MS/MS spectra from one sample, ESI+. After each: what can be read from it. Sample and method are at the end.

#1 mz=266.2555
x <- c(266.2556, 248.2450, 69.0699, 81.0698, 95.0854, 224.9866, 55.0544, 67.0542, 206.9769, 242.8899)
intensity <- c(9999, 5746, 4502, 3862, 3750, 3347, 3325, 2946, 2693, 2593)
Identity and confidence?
Mass differences fit H2O to 248.2450. By mass alone: 55.0544 C4H7+. No confident formula. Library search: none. tR 6.7 min.

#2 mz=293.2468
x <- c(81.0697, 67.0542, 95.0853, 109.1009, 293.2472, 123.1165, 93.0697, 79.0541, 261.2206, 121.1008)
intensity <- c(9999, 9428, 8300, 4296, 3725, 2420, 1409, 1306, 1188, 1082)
ann <- c("C6H9+", "C5H7+", "C7H11+", "C8H13+", "precursor", "C9H15+", "C7H9+", "C6H7+", "C18H29O+ (CH4O lost)", "C9H13+")
Annotation?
A weak lead: FA 18:3 methyl ester, C19H32O2, [M+H]+. (p = 0.59). tR 7.0 min.

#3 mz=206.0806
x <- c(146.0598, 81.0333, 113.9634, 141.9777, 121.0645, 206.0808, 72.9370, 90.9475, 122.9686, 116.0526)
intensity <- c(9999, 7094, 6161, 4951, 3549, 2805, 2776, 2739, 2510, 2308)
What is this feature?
Likely formula C11H11NO3 ([M+H]+, ion C11H12NO3+). tR 6.4 min.

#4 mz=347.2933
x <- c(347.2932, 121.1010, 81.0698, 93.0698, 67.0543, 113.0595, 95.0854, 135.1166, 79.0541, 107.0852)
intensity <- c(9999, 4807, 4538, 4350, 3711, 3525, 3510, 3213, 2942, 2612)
ann <- c("precursor", "C9H13+", "C6H9+", "C7H9+", "C5H7+", "C6H9O2+", "C7H11+", "C10H15+", "C6H7+", "C8H11+")
Identity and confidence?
A weak lead: FA 22:4 methyl ester, C23H38O2, [M+H]+. (p = 0.59). tR 6.6 min.

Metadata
Sample origin: Mus musculus
MS platform: Q Exactive
Study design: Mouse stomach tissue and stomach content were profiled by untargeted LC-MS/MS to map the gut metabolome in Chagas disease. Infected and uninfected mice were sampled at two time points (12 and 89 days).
Stomach position: left
Material: stomach tissue
Time: 89 days
Health: uninfected
Method: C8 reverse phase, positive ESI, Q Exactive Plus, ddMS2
Data set: Mice GIMap Stomach Positive
Accession: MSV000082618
